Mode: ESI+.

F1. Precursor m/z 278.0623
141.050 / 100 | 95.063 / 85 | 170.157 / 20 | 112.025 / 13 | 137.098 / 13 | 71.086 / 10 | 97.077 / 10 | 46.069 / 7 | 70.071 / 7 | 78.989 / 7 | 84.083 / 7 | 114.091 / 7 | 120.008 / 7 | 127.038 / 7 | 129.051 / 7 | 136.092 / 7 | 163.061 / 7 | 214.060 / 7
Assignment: Small ions: 71.086 C5H11+. Elutes at 360 s.

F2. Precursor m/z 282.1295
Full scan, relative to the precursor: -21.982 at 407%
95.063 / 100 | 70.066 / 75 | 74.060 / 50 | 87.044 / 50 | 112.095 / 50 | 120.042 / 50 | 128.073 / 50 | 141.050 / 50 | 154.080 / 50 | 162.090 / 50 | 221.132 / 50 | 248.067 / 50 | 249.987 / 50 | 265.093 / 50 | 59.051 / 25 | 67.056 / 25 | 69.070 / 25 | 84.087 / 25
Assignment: Small ions: 128.073 C6H10NO2+, 87.044 C4H7O2+, 74.060 C3H8NO+, 70.066 C4H8N+, 69.070 C5H9+, 59.051 C3H7O+. Possible markers: 70.066 (proline immonium). Elutes at 360 s.

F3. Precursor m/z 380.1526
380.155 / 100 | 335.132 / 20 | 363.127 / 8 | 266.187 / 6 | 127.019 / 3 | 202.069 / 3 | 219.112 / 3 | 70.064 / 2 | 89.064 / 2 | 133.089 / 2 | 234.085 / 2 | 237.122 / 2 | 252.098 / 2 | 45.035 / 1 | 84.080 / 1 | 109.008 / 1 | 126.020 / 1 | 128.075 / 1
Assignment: Losses from the precursor: CH3NO to 335.132. Small ions: 126.020 C5H4NO3+, 84.080 C5H10N+, 70.064 C4H8N+, 45.035 C2H5O+. Elutes at 360 s.

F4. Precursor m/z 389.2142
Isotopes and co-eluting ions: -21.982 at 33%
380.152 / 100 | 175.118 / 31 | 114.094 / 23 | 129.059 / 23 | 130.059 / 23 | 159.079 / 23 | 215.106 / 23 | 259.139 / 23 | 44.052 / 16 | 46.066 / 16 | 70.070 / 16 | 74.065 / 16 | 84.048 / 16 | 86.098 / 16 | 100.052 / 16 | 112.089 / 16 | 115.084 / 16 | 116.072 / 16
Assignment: Small ions: 116.072 C5H10NO2+, 86.098 C5H12N+, 46.066 C2H8N+. Possible markers: 86.098 (leucine or isoleucine immonium). Elutes at 360 s.

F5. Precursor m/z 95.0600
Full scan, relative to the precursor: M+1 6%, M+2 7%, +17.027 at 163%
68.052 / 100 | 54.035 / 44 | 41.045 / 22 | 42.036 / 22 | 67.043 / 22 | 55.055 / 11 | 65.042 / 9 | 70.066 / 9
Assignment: Small ions: 54.035 C3H4N+. Elutes at 360 s.

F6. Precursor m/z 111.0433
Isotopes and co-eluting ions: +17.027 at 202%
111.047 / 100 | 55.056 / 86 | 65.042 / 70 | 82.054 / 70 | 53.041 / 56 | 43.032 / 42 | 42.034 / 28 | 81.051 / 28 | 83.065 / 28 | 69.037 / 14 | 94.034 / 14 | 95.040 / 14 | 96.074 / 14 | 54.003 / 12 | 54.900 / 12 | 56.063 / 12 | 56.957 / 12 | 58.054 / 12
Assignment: Small ions: 42.034 C2H4N+. Elutes at 360 s.

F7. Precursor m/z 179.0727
57.037 / 100 | 71.014 / 58 = C3H3O2+ (C4H12OS lost) | 43.020 / 39 = C2H3O+ (C5H12O2S lost) | 55.055 / 32 = C4H7+ (C3H8O3S lost) | 95.060 / 24 | 68.052 / 17 | 99.044 / 17 = C5H7O2+ (C2H8OS lost) | 75.048 / 15 | 117.057 / 13 = C5H9O3+ (C2H6S lost) | 63.028 / 10 = C2H7S+ (C5H8O3 lost) | 89.025 / 10 = C3H5O3+ (C4H10S lost) | 41.042 / 8 | 45.035 / 8 = C2H5O+ (C5H10O2S lost) | 87.046 / 8 = C4H7O2+ (C3H8OS lost) | 61.011 / 5 = C2H5S+ (C5H10O3 lost) | 67.061 / 5 | 81.035 / 5 = C5H5O+ (C2H10O2S lost) | 82.057 / 5
Assignment: The ion is C7H15O3S+. Elutes at 360 s.

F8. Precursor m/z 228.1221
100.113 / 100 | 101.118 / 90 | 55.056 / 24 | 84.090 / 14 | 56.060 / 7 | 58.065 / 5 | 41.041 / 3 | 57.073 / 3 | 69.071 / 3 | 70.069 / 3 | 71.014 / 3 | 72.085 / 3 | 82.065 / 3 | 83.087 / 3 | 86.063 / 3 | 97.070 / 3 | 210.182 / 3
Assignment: Best ion formula, uncertain: C11H18NO4+. Much of the strong signal is not assigned to this ion. Elutes at 361 s.

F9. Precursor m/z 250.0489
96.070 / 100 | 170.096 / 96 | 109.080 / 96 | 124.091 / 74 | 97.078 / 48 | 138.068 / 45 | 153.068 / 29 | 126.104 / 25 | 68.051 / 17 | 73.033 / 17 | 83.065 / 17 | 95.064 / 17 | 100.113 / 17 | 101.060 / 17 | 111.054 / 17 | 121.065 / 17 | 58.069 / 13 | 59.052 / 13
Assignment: Small ions: 97.078 C5H9N2+, 68.051 C4H6N+. Elutes at 361 s.

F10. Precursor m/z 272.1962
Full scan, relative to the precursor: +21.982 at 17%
100.114 / 100 = C6H14N+ (C7H12N2O3 lost) | 83.088 / 18 | 209.166 / 16 = C12H21N2O+ (CH5NO2 lost) | 227.177 / 15 = C12H23N2O2+ (CH3NO lost) | 128.111 / 8 | 55.056 / 4
Assignment: Ion C13H26N3O3+, likely [M+H]+ of C13H25N3O3; structure open. Elutes at 361 s.

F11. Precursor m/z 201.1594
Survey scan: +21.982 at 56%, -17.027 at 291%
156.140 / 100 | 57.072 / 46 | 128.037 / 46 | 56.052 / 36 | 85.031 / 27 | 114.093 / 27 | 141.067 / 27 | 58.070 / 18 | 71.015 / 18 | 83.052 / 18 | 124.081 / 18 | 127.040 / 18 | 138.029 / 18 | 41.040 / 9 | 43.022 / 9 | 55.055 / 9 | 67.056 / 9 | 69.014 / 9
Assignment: Best ion formula, uncertain: C10H21N2O2+. This spectrum alone may not be enough to confirm it. Much of the strong signal is not assigned to this ion. Elutes at 361 s.

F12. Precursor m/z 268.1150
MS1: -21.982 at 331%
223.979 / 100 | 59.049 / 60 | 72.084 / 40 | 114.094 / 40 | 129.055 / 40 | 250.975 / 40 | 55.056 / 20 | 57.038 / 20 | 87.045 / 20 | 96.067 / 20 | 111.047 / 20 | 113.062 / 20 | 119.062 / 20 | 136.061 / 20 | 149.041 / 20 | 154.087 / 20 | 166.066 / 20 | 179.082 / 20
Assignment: Small ions: 87.045 C4H7O2+, 59.049 C3H7O+. Elutes at 361 s.

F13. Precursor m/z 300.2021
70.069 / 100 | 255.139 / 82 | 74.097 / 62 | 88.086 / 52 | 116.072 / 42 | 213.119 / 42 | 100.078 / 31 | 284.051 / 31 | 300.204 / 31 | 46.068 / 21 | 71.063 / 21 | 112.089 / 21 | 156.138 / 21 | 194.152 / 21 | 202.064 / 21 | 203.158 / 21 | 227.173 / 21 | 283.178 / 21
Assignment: Losses from the precursor: NH3 to 283.178. Small ions: 116.072 C5H10NO2+, 100.078 C5H10NO+, 88.086 C3H10N3+, 74.097 C4H12N+. Elutes at 361 s.

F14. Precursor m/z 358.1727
196.133 / 100 | 114.057 / 41 = C5H8NO2+ | 100.116 / 31 | 210.155 / 30 | 70.065 / 26 = C4H8N+ | 323.193 / 25 | 118.091 / 17 | 126.057 / 17 = C6H8NO2+ | 231.172 / 17 = C11H23N2O3+ (C3HN3O3 lost) | 127.034 / 13 | 182.159 / 10 | 213.164 / 10 | 60.083 / 7 | 83.090 / 7 | 86.094 / 7 | 96.082 / 7 = C6H10N+ | 111.056 / 7 = C5H7N2O+ | 116.075 / 7
Assignment: Best ion formula, uncertain: C14H24N5O6+. This spectrum alone may not be enough to confirm it. Elutes at 361 s.

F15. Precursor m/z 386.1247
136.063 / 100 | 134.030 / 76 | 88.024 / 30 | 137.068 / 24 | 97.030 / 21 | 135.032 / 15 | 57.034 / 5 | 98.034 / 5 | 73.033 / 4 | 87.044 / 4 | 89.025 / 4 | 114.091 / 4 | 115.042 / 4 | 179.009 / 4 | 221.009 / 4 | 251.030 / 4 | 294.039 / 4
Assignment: Tentatively Nc1ncnc2c1nnn2C1OC(CSCCC(N)C(=O)O)C(O)C1O or a related isomer (C13H19N7O5S, [M+H]+). Elutes at 361 s.

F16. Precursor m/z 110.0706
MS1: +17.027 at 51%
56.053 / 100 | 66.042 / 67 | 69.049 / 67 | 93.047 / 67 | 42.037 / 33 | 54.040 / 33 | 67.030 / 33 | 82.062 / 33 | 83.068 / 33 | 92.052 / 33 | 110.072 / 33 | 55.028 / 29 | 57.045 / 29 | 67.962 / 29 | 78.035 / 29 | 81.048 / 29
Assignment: Best ion formula, uncertain: C5H8N3+. May be an in-source fragment. Much of the strong signal is not assigned to this ion. Elutes at 362 s.

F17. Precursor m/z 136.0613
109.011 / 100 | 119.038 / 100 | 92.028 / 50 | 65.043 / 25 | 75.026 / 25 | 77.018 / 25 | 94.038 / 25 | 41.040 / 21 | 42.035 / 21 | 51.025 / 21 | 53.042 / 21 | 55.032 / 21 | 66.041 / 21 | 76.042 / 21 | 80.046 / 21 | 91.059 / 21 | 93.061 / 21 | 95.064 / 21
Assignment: The ion is C5H6N5+. Elutes at 362 s.

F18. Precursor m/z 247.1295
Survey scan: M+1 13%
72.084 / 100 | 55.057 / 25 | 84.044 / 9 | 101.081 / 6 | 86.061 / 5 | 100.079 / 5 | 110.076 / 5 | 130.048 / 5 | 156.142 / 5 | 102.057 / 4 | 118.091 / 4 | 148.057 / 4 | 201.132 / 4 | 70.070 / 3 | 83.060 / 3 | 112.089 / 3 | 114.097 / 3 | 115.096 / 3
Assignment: Best ion formula, uncertain: C10H19N2O5+. Much of the strong signal is not assigned to this ion. Elutes at 362 s.

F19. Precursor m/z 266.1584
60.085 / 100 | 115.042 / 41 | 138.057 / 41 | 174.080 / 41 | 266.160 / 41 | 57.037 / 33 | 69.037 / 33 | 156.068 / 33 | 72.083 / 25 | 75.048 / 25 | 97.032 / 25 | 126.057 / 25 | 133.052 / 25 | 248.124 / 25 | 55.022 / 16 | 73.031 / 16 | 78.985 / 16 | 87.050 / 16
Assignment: Small ions: 72.083 C4H10N+. Elutes at 362 s.

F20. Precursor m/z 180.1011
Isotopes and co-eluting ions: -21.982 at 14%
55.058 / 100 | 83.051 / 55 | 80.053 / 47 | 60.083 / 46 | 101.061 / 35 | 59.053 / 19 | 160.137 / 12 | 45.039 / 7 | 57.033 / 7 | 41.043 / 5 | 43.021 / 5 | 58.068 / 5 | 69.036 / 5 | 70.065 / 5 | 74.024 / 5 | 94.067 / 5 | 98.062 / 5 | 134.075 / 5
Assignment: Best ion formula, uncertain: C10H14NO2+. This spectrum alone may not be enough to confirm it. Much of the strong signal is not assigned to this ion. Elutes at 363 s.

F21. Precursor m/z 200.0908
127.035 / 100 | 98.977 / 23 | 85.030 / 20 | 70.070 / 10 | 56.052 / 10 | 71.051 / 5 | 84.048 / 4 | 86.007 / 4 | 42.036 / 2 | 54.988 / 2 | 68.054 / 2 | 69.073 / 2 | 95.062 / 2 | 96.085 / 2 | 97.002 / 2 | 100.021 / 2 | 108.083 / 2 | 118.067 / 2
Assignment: Best ion formula, uncertain: C9H14NO4+. Much of the strong signal is not assigned to this ion. Elutes at 363 s.

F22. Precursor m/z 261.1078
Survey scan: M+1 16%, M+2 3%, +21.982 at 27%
104.110 / 100 | 84.045 / 54 = C4H6NO+ (C6H11NO5 lost) | 86.061 / 41 = C4H8NO+ (C6H9NO5 lost) | 44.052 / 39 | 102.055 / 33 = C4H8NO2+ (C6H9NO4 lost) | 170.158 / 31 | 130.050 / 30 = C5H8NO3+ (C5H9NO3 lost) | 114.093 / 23 = C6H12NO+ (C4H5NO5 lost) | 148.057 / 19 | 115.095 / 18 | 132.104 / 18 = C6H14NO2+ (C4H3NO4 lost) | 46.066 / 10 = C2H8N+ | 171.155 / 10 | 198.147 / 7 | 199.160 / 7 | 215.147 / 7 | 60.083 / 6 | 71.088 / 6 = C5H11+ (C5H6N2O6 lost)
Assignment: Best ion formula, uncertain: C10H17N2O6+. This spectrum alone may not be enough to confirm it. Elutes at 363 s.
Chance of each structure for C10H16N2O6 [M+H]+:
0.11 CC(=O)NC(CCC(=O)NC(C)C(=O)O)C(=O)O (in silico)
0.89 other

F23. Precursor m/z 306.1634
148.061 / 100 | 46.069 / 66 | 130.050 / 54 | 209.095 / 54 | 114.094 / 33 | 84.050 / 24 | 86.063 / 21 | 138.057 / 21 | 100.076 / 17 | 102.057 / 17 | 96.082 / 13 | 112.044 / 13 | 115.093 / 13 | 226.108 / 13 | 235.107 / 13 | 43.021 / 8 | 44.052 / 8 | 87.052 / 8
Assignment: Small ions: 102.057 C4H8NO2+, 96.082 C6H10N+. Elutes at 363 s.

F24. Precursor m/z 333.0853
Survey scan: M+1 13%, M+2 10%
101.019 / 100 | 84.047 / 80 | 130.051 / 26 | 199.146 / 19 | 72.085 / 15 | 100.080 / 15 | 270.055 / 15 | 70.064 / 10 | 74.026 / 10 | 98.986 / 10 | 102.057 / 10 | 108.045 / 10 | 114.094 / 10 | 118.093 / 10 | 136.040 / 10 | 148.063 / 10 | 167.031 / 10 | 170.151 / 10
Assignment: Small ions: 130.051 C5H8NO3+, 102.057 C4H8NO2+, 84.047 C4H6NO+. Possible markers: 84.047 (glutamate or glutamine fragment). Tentative formulas, best first: C11H17N4O6S+ 0.33. Elutes at 363 s.

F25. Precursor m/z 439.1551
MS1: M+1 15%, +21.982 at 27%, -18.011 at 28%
126.055 / 100 = C6H8NO2+ | 218.067 / 45 = C8H12NO6+ | 138.057 / 34 = C7H8NO2+ | 84.045 / 27 = C4H6NO+ | 200.059 / 27 | 204.092 / 21 | 365.111 / 16 = C14H21O11+ (C2H6N2O lost) | 90.065 / 11 | 144.065 / 11 | 168.068 / 11 = C8H10NO3+ | 173.095 / 11 = C7H13N2O3+ | 182.050 / 11 | 186.079 / 11 = C8H12NO4+ | 203.045 / 11 = C10H7N2O3+ | 240.152 / 11 | 347.091 / 11 | 73.066 / 5 = C4H9O+ | 81.035 / 5 = C5H5O+
Assignment: Ion C16H27N2O12+, likely [M+H]+ of C16H26N2O12; structure open. Elutes at 363 s.

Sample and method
Organism: Haliotis discus hannai
Instrument: ABI Sciex 5600 TripleTOF
Material: hepatopancreas
Treatment: 31 °C acute heat for 3 hours
Method: positive ion mode, HILIC
Acclimation: 30 °C for 62 days
Sample: chromatography: HILIC; Acquity UPLC BEH Amide (100 x 2.1mm, 1.7µm); heat exposure: group H exposure to 31°C for 3hours
Data set: Metabolomics Adaptation of Juvenile Pacific Abalone Haliotis discus hannai to Heat Stress
Repository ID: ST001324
